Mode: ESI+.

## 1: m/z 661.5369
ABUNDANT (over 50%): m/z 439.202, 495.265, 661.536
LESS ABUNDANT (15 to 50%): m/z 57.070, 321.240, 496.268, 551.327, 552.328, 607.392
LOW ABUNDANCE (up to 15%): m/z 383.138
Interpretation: Best ion formula, uncertain: C39H74NaO6+. Some main peaks are unassigned, so the spectrum may be mixed. Retention time: 22.6 min.

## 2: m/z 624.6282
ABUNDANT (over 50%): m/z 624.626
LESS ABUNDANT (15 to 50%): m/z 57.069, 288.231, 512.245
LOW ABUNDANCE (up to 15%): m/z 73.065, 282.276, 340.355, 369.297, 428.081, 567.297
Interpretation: Best ion formula, uncertain: C40H82NO3+. Retention time: 22.6 min.

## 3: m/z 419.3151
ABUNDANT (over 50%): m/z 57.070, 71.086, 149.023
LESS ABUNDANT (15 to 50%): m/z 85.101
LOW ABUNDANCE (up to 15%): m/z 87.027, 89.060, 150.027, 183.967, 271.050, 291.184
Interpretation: Tentative formulas, best first: C26H43O4+, score 0.83. Under C26H43O4+: fragments: 149.023 C8H5O3+, 85.101 C6H13+, 71.086 C5H11+, 57.070 C4H9+. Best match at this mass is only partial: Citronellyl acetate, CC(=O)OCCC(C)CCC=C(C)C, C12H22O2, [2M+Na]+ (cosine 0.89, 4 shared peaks). Retention time: 22.6 min.

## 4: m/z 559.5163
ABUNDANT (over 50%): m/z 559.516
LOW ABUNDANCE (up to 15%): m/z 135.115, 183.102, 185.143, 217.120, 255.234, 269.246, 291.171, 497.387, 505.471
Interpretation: The ion is C34H68N2NaO2+. Another ion of the same compound would help confirm this. Retention time: 22.7 min.

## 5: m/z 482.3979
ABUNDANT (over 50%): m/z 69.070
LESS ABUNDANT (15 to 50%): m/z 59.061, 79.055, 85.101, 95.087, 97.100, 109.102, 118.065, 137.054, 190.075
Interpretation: Fragments with one fitting formula: 118.065 C8H8N+, 97.100 C7H13+, 85.101 C6H13+, 79.055 C6H7+, 69.070 C5H9+, 59.061 C2H7N2+. Retention time: 22.7 min.

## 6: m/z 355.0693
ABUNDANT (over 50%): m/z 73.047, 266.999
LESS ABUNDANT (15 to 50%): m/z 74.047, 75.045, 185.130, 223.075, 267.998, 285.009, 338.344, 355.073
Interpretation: Fragments with one fitting formula: 75.045 C3H7O2+. Retention time: 22.8 min.

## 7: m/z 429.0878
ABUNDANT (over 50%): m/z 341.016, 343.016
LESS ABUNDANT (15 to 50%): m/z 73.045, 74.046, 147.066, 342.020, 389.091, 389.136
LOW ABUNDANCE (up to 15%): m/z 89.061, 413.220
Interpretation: Likely siloxane background ion. Estimated probability 0.95. Retention time: 22.9 min.

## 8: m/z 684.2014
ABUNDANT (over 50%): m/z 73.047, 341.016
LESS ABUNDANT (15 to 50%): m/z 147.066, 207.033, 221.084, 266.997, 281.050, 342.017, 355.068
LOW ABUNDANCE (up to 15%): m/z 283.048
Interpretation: No confident match or formula. Retention time: 22.9 min.

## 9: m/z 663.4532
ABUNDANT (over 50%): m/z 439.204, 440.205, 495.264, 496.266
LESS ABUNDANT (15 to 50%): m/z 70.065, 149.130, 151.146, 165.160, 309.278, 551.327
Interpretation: Fragments with one fitting formula: 70.065 C4H8N+. Often a marker: 70.065 (proline immonium); isomers are possible. Retention time: 23.0 min.

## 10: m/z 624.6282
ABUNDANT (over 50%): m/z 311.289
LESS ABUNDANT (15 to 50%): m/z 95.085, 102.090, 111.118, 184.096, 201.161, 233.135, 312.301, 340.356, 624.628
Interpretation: Best ion formula, uncertain: C40H82NO3+. Retention time: 23.1 min.

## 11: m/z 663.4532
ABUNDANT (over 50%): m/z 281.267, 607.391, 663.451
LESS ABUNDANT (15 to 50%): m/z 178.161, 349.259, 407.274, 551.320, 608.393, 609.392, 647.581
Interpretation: The ion is C42H64O4P+. A better scan would help confirm this. Retention time: 23.5 min.

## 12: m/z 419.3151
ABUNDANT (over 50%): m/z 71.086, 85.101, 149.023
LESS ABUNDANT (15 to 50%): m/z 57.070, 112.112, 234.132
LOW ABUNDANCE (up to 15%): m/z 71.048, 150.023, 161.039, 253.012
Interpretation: Fragments with one fitting formula: 112.112 C7H14N+, 85.101 C6H13+, 71.086 C5H11+, 57.070 C4H9+. Retention time: 23.5 min.

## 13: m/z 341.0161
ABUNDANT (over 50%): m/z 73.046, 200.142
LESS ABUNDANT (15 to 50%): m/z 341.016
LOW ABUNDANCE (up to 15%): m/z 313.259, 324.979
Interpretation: Likely siloxane background ion. A better scan would help confirm this. Estimated probability 0.93. Retention time: 23.6 min.

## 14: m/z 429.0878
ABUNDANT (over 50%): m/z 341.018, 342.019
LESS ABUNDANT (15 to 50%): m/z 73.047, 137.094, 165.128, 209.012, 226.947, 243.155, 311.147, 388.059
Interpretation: Likely siloxane background ion. A better scan would help confirm this. Estimated probability 0.93. Retention time: 23.6 min.

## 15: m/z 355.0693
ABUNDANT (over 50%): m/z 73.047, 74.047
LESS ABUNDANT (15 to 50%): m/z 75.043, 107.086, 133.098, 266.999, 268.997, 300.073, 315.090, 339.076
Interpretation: Fragments with one fitting formula: 107.086 C8H11+, 75.043 C3H7O2+. Retention time: 23.6 min.

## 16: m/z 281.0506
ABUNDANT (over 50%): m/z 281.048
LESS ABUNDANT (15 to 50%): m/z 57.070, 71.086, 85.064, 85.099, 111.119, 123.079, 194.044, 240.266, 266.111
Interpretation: Likely siloxane background ion. A better scan would help confirm this. Estimated probability 0.93. Retention time: 23.7 min.

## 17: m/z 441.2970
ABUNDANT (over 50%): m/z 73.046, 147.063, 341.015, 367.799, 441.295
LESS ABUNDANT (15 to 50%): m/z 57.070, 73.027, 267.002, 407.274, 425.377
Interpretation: The ion is C26H42NaO4+. Another ion of the same compound would help confirm this. Some main peaks are unassigned, so the spectrum may be mixed. Retention time: 23.8 min.

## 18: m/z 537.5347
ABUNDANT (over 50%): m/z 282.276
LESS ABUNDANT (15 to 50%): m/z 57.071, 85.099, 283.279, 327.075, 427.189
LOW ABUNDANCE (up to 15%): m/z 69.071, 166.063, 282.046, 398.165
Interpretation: Best ion formula, uncertain: C34H69N2O2+. Some main peaks are unassigned, so the spectrum may be mixed. Retention time: 23.8 min.

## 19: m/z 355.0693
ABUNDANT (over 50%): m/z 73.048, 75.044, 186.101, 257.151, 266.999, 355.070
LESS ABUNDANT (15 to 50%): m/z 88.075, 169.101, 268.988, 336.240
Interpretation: Likely siloxane background ion. A better scan would help confirm this. Estimated probability 0.93. Retention time: 24.1 min.

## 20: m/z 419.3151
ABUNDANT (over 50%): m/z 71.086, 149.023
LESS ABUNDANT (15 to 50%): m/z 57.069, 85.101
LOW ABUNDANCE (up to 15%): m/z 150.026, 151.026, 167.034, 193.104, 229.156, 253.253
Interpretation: Tentative formulas, best first: C26H43O4+, score 0.78. The first would be C26H42O4 as [M+H]+. Under C26H43O4+: fragment formulas: 253.253 C17H33O+, 167.034 C8H7O4+, 149.023 C8H5O3+, 85.101 C6H13+, 71.086 C5H11+, 57.069 C4H9+. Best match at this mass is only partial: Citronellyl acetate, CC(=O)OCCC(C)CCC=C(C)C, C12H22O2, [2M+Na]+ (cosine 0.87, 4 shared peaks). Retention time: 24.4 min.

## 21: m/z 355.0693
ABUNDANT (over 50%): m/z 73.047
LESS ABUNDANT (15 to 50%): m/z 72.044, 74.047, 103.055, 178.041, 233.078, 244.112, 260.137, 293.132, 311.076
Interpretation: Likely siloxane background ion. A better scan would help confirm this. Estimated probability 0.93. Retention time: 24.6 min.

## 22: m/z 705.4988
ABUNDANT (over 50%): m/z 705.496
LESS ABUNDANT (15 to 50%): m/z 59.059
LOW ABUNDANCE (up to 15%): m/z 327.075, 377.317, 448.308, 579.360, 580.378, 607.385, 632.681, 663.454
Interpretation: Precursor loses C3H6 to 663.454. Fragments with one fitting formula: 59.059 C2H7N2+. Retention time: 24.8 min.

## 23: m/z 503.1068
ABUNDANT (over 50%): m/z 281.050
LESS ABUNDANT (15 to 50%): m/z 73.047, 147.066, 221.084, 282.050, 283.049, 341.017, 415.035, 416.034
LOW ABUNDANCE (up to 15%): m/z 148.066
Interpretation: Likely siloxane background ion. Estimated probability 0.95. Retention time: 24.9 min.

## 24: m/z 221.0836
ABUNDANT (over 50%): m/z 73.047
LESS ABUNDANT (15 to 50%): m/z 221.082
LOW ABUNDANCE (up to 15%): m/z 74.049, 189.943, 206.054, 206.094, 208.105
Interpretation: Likely siloxane background ion. A better scan would help confirm this. Estimated probability 0.93. Retention time: 25.0 min.

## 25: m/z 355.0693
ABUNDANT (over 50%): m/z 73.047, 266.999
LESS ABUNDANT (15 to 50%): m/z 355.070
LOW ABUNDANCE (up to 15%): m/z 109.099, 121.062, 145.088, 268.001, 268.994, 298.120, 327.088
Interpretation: Likely siloxane background ion. Estimated probability 0.95. Retention time: 25.0 min.

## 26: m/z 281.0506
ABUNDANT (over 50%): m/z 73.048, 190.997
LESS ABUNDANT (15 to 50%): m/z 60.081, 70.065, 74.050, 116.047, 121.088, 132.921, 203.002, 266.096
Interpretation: Likely siloxane background ion. A better scan would help confirm this. Estimated probability 0.93. Retention time: 25.0 min.

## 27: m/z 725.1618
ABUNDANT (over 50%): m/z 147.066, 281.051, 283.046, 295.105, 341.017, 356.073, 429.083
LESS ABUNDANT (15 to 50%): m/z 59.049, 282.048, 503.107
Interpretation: Fragments with one fitting formula: 59.049 C3H7O+. Retention time: 25.0 min.

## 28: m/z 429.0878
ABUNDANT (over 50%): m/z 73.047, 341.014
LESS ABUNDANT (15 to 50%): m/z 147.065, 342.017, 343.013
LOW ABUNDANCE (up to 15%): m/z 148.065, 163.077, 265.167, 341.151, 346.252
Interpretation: Likely siloxane background ion. Estimated probability 0.95. Retention time: 25.2 min.

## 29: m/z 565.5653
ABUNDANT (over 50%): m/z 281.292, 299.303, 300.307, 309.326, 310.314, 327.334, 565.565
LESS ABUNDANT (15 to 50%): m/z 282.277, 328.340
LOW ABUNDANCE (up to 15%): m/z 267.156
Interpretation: The ion is C36H73N2O2+. A better scan would help confirm this. Retention time: 25.3 min.

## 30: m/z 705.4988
ABUNDANT (over 50%): m/z 71.085 [C5H11+], 327.076 [C18H16O4P+]
LESS ABUNDANT (15 to 50%): m/z 57.071 [C4H9+], 72.089, 74.096, 85.101 [C6H13+], 453.220 [C27H34O4P+], 579.359 [C36H52O4P+], 580.363 [C36H53O4P+•], 705.499 [C45H70O4P+ precursor]
Interpretation: Best ion formula, uncertain: C45H70O4P+. Estimated probability 0.72. Retention time: 25.3 min.
Ranked candidates for C45H69O4P [M+H]+: tris(4-nonylphenyl) phosphate, CCCCCCCCCc1ccc(OP(=O)(Oc2ccc(CCCCCCCCC)cc2)Oc2ccc(CCCCCCCCC)cc2)cc1: 9%; tris(2-nonylphenyl) phosphate, CCCCCCCCCc1ccccc1OP(=O)(Oc1ccccc1CCCCCCCCC)Oc1ccccc1CCCCCCCCC: 8%; tris[2-(7-methyloctyl)phenyl] phosphate, CC(C)CCCCCCc1ccccc1OP(=O)(Oc1ccccc1CCCCCCC(C)C)Oc1ccccc1CCCCCCC(C)C: 4%; not listed: 79%

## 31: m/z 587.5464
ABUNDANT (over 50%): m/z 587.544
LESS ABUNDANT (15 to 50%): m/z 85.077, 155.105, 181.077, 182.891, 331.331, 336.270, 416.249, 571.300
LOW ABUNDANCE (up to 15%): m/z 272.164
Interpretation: Best ion formula, uncertain: C36H72N2NaO2+. Another ion of the same compound would help confirm this. Retention time: 25.4 min.

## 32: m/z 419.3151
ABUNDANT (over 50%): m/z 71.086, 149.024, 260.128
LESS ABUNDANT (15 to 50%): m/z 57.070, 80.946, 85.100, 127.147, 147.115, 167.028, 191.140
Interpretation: Ion C26H43O4+, likely [M+H]+ of C26H42O4; structure open. Retention time: 25.5 min.

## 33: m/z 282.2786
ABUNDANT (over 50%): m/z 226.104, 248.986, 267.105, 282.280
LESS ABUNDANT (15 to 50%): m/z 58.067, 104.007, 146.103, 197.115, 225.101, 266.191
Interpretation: Best ion formula, uncertain: C18H36NO+. Possibly formed in the source. Some main peaks are unassigned, so the spectrum may be mixed. Retention time: 25.5 min.

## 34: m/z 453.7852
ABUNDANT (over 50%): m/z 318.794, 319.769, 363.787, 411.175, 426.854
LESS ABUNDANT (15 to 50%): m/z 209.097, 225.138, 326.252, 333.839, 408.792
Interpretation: Likely inorganic or metal-containing ion. Estimated probability 0.65. Retention time: 25.7 min.

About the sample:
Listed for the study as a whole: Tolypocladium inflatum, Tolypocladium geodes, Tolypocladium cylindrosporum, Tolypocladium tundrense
Acquired on: 6545 Q-TOF LC/MS
Preparation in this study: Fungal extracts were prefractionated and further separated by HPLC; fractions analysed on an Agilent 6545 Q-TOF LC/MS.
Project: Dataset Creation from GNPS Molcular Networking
Tags: fungi, peptaibols, peptaibiotics, tolypocladamide
Repository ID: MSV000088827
